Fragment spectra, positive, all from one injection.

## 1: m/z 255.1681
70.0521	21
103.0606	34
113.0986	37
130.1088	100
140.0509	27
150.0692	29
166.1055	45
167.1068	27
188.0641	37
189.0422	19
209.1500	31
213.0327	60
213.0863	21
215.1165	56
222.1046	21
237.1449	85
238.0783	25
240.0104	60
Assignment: The ion is C13H23N2O3+. This scan alone may not settle the call. tR 73 s.

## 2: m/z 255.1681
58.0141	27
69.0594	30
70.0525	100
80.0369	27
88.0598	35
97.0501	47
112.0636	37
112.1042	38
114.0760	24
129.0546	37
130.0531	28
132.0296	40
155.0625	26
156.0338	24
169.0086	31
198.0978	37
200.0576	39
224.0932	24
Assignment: The ion is C13H23N2O3+. This scan alone may not settle the call. Much of the strong signal is not assigned to this ion. tR 73 s.

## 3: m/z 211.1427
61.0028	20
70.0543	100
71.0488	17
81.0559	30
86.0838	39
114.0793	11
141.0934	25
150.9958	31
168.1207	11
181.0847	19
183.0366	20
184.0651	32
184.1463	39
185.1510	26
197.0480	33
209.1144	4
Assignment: Ion formula probably C11H19N2O2+. This scan alone may not settle the call. tR 75 s.

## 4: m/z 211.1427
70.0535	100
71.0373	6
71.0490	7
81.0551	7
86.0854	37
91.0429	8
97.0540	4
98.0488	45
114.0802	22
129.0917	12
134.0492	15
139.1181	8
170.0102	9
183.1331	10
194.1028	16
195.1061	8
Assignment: Ion formula probably C11H19N2O2+. This scan alone may not settle the call. tR 75 s.

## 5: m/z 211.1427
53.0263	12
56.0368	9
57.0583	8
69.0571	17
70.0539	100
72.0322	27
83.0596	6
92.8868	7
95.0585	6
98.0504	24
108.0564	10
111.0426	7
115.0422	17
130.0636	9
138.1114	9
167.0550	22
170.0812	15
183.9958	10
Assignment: Ion formula probably C11H19N2O2+. This scan alone may not settle the call. tR 75 s.
Fragment ions: 130.0636 = C9H8N+ loss of C2H11NO2 | 111.0426 = C6H7O2+ | 95.0585 = C5H7N2+ | 83.0596 = C4H7N2+

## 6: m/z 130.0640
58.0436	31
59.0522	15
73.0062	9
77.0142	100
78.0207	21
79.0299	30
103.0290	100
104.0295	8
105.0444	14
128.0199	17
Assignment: Ion formula probably C9H8N+. This scan alone may not settle the call. Much of the strong signal is not assigned to this ion. tR 77 s.

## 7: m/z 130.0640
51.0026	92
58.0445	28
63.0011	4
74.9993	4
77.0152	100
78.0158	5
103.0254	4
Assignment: The ion is C9H8N+. This scan alone may not settle the call. Much of the strong signal is not assigned to this ion. tR 77 s.

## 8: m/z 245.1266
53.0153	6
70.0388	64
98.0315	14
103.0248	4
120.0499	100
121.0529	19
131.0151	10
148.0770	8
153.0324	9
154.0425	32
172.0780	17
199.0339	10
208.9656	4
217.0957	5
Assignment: Ion formula probably C14H17N2O2+. This scan alone may not settle the call. Much of the strong signal is not assigned to this ion. tR 78 s.

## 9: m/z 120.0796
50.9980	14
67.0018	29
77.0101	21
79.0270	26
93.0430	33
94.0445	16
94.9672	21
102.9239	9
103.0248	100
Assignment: Ion formula probably C8H10N+. This scan alone may not settle the call. tR 78 s.

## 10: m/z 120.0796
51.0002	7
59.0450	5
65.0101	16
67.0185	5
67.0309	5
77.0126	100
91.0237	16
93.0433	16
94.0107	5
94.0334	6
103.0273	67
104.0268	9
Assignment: Ion formula probably C8H10N+. This scan alone may not settle the call. Much of the strong signal is not assigned to this ion. tR 78 s.

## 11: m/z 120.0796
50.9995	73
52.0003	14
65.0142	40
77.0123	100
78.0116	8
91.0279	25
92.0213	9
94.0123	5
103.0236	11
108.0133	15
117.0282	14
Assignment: Ion formula probably C8H10N+. This scan alone may not settle the call. Much of the strong signal is not assigned to this ion. tR 78 s.

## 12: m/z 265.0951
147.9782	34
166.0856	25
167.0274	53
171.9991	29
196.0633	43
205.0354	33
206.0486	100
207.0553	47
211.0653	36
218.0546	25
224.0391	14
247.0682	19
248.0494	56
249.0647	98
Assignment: The ion is C16H13N2O2+. This scan alone may not settle the call. tR 78 s.

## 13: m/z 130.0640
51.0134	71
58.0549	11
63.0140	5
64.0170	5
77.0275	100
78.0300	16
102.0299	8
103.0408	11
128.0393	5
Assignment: The ion is C9H8N+. This scan alone may not settle the call. tR 80 s.

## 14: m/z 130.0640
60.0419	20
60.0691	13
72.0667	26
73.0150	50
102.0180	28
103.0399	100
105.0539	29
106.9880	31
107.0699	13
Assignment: The ion is C9H8N+. This scan alone may not settle the call. tR 81 s.

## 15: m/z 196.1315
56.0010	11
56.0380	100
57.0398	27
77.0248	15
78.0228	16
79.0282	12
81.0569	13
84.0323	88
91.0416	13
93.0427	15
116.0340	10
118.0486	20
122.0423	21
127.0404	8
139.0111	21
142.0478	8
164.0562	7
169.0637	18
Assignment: The ion is C11H18NO2+. This scan alone may not settle the call. Much of the strong signal is not assigned to this ion. tR 83 s.

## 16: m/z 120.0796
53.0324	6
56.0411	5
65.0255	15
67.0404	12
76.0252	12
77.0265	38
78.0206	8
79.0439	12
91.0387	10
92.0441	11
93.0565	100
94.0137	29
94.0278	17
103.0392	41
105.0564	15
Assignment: Ion formula probably C8H10N+. tR 83 s.

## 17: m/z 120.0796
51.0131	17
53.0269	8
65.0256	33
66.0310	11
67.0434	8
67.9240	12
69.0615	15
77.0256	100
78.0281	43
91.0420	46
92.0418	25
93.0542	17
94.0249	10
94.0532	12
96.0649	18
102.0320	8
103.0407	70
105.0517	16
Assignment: Ion formula probably C8H10N+. This scan alone may not settle the call. tR 83 s.

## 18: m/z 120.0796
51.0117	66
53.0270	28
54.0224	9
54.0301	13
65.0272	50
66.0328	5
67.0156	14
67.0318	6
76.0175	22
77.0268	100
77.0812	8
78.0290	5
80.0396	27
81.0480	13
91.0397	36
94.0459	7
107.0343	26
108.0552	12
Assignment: Ion formula probably C8H10N+. tR 83 s.

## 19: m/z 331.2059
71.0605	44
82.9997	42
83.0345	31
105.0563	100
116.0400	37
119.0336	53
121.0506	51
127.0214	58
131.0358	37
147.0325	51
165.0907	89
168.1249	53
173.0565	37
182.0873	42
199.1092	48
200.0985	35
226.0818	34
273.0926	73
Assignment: By mass alone: 71.0605 C3H7N2+. tR 85 s.

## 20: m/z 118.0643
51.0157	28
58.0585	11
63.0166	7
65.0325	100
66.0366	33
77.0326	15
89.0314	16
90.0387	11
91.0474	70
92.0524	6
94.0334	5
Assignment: Ion formula probably C8H8N+. This scan alone may not settle the call. Much of the strong signal is not assigned to this ion. tR 87 s.

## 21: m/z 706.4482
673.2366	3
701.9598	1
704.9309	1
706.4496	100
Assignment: Ion formula probably C39H64NO10+. This scan alone may not settle the call. tR 87 s.

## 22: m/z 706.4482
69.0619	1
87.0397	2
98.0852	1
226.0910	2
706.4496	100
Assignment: Ion formula probably C39H64NO10+. This scan alone may not settle the call. tR 87 s.

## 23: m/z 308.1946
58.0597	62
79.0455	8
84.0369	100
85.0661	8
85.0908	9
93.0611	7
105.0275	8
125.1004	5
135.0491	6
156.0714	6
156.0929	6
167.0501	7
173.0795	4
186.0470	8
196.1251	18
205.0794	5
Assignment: Ion formula probably C16H26N3O3+. This scan alone may not settle the call. Much of the strong signal is not assigned to this ion. tR 87 s.

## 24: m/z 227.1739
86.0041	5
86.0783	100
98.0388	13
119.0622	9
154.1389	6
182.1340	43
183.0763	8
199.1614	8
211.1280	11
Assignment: The ion is C12H23N2O2+. This scan alone may not settle the call. Much of the strong signal is not assigned to this ion. tR 89 s.

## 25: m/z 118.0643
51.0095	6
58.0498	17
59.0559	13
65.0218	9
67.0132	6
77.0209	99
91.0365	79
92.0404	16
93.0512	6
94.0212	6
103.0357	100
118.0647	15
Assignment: The ion is C8H8N+. This scan alone may not settle the call. Much of the strong signal is not assigned to this ion. tR 89 s.

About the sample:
Organism: Antarctic bacteria
MS platform: Agilent QTOF
Study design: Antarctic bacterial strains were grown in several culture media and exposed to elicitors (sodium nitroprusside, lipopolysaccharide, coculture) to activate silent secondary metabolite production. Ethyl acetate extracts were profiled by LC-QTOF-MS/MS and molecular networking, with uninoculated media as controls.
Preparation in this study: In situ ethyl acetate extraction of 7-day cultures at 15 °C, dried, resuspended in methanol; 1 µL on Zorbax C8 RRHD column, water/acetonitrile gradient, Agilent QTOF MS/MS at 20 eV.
Run details: treatment: untreated control; medium: GYA
Title: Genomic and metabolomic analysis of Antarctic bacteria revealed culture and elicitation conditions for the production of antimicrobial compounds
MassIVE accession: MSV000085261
